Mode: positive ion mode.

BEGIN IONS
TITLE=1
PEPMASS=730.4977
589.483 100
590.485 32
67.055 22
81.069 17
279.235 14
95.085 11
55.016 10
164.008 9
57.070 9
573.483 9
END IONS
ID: Tentative composition C39H73NO9P+. This scan alone may not settle the call. Eluted at 1146 s.
Annotated peaks: 57.070 = C4H9+; 67.055 = C5H7+; 95.085 = C7H11+; 589.483 = C37H65O5+

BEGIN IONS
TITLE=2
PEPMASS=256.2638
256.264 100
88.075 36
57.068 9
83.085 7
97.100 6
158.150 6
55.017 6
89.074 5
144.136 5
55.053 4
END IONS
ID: Ion formula C16H34NO+; adduct and structure open. Eluted at 1146 s.

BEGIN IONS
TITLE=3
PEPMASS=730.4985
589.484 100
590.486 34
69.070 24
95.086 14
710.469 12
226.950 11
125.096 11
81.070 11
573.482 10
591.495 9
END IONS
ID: Tentatively the lipid PE 32:0;O (C37H74NO9P, [M+Na]+). Eluted at 1147 s.
Annotated peaks: 69.070 = C5H9+; 81.070 = C6H9+; 95.086 = C7H11+; 125.096 = C8H13O+; 591.495 = C35H68NaO5+

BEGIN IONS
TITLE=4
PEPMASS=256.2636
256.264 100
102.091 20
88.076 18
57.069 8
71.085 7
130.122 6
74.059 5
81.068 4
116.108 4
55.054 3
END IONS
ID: Likely Palmitamide, CCCCCCCCCCCCCCCC(N)=O or a close isomer (C16H33NO, [M+H]+). Class: Fatty Acyls. Eluted at 1147 s.
Annotated peaks: 55.054 = C4H7+; 57.069 = C4H9+; 71.085 = C5H11+; 74.059 = C3H8NO+; 88.076 = C4H10NO+; 102.091 = C5H12NO+; 256.264 = precursor
Possible structures for C16H33NO [M+H]+ (probability): Palmitamide, CCCCCCCCCCCCCCCC(N)=O (0.86); other (0.14)

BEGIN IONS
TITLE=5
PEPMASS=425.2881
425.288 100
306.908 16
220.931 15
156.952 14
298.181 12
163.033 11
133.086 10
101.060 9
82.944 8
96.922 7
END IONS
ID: Tentative composition C22H42NaO6+. Eluted at 1147 s.

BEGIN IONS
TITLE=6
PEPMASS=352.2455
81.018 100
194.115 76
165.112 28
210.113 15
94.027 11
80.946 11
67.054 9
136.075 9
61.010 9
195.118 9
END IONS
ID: Ion C18H35NNaO4+, likely [M+Na]+ of C18H35NO4; structure open. Eluted at 1148 s.
Annotated peaks: 67.054 = C5H7+; 81.018 = CH5O4+; 94.027 = C3H5NNaO+; 165.112 = C7H17O4+; 194.115 = C9H17NNaO2+
Possible structures for C18H35NO4 [M+Na]+ (probability): CCCCCCCCC1OOC(CCCCCCCC(N)=O)O1 (in silico) (0.19); other (0.81)

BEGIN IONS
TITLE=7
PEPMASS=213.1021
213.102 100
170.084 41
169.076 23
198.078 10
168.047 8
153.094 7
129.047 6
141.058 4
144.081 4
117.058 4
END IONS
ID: [M+H]+ of C13H12N2O; best candidate, uncertain: Harmine, COc1ccc2c(c1)[nH]c1c(C)nccc12. This scan alone may not settle the call. Eluted at 1149 s.
Annotated peaks: 141.058 = C10H7N+•; 144.081 = C10H10N+; 169.076 = C11H9N2+; 170.084 = C11H10N2+•; 213.102 = precursor
Possible structures for C13H12N2O [M+H]+ (probability): Harmine, COc1ccc2c(c1)[nH]c1c(C)nccc12 (0.63); 4-Methoxy-1-methyl-9h-pyrido[3,4-b]indole, COc1cnc(C)c2[nH]c3ccccc3c12 (0.11); 6-Methoxyharman, COc1ccc2[nH]c3c(C)nccc3c2c1 (0.07); other (0.19)

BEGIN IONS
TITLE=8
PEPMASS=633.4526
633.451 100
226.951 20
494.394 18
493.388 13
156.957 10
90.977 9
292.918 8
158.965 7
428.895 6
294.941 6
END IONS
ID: Not annotated. Eluted at 1149 s.

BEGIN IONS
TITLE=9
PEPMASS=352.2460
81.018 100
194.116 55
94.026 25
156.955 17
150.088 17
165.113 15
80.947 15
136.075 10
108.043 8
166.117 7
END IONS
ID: Ion C18H35NNaO4+, likely [M+Na]+ of C18H35NO4; structure open. Eluted at 1150 s.
Annotated peaks: 81.018 = CH5O4+; 94.026 = C3H5NNaO+; 108.043 = C4H7NNaO+; 165.113 = C7H17O4+; 194.116 = C9H17NNaO2+
Possible structures for C18H35NO4 [M+Na]+ (probability): CCCCCCCCC1OOC(CCCCCCCC(N)=O)O1 (in silico) (0.19); other (0.81)

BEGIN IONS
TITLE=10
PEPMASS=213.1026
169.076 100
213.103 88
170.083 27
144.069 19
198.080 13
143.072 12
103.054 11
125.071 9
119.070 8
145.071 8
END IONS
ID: [M+H]+ of C13H12N2O; best candidate, uncertain: Harmine, COc1ccc2c(c1)[nH]c1c(C)nccc12. This scan alone may not settle the call. Eluted at 1150 s.
Annotated peaks: 103.054 = C8H7+; 125.071 = C6H9N2O+; 144.069 = C9H8N2+•; 169.076 = C11H9N2+; 213.103 = precursor
Possible structures for C13H12N2O [M+H]+ (probability): Harmine, COc1ccc2c(c1)[nH]c1c(C)nccc12 (0.63); 4-Methoxy-1-methyl-9h-pyrido[3,4-b]indole, COc1cnc(C)c2[nH]c3ccccc3c12 (0.11); 6-Methoxyharman, COc1ccc2[nH]c3c(C)nccc3c2c1 (0.07); other (0.19)

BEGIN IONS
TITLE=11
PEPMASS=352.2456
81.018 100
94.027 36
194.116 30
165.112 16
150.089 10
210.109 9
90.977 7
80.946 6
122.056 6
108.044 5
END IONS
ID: Ion C18H35NNaO4+, likely [M+Na]+ of C18H35NO4; structure open. Eluted at 1150 s.
Annotated peaks: 81.018 = CH5O4+; 94.027 = C3H5NNaO+; 108.044 = C6H6NO+; 150.089 = C7H13NNaO+; 165.112 = C7H17O4+; 194.116 = C9H17NNaO2+
Possible structures for C18H35NO4 [M+Na]+ (probability): CCCCCCCCC1OOC(CCCCCCCC(N)=O)O1 (in silico) (0.19); other (0.81)

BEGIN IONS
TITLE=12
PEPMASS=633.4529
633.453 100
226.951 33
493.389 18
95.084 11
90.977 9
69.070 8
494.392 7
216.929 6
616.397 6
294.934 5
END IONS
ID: Tentative composition C41H61O5+. Eluted at 1150 s.

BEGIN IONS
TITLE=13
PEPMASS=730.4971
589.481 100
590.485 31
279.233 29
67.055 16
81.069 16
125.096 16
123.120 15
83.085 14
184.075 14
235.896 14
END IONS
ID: Losses from the precursor: C2H8NO4P to 589.481. By mass alone: 83.085 C6H11+, 81.069 C6H9+, 67.055 C5H7+. Eluted at 1150 s.

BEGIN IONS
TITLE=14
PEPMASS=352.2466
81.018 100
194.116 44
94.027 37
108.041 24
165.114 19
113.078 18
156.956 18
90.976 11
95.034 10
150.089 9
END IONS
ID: Ion C18H35NNaO4+, likely [M+Na]+ of C18H35NO4; structure open. Eluted at 1151 s.
Annotated peaks: 81.018 = CH5O4+; 94.027 = C3H5NNaO+; 95.034 = C2H7O4+; 108.041 = C4H7NNaO+; 150.089 = C7H13NNaO+; 194.116 = C9H17NNaO2+
Possible structures for C18H35NO4 [M+Na]+ (probability): CCCCCCCCC1OOC(CCCCCCCC(N)=O)O1 (in silico) (0.19); other (0.81)

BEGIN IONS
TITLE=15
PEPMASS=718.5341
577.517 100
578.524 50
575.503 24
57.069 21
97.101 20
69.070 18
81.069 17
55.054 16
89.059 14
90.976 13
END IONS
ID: Losses from the precursor: C2H8NO4P to 577.517. By mass alone: 97.101 C7H13+, 69.070 C5H9+, 55.054 C4H7+. Eluted at 1156 s.

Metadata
Sample origin: Pseudomonas aeruginosa
MS platform: timsTOF Pro
Extract: methanol
Medium: LB medium
Strain: isolate F1864
Time: grown to OD600 about 2
Material: bacterial cell pellet
Method: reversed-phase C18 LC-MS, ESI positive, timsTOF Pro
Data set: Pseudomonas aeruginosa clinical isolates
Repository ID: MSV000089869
